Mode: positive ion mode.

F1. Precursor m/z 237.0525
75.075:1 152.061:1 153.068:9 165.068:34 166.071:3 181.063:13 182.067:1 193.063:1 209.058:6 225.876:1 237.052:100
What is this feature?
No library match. No formula scored well.

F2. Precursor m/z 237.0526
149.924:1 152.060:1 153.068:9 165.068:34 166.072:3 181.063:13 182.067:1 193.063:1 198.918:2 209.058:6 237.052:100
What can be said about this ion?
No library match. No formula scored well.

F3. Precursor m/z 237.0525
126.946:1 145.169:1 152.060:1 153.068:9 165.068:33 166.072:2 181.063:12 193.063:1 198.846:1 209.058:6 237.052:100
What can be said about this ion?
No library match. No formula scored well.

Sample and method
Acquired on: LTQ Orbitrap
Extract: 75% methanol with 0.1% formic acid
Material: polyphenol standard compound
Run type: standard
Title: MSn study of polyphenol standards
Tags: Reference compounds, Standards, Polyphenols, Flavonoids, MSn fragmentation, Spectral trees
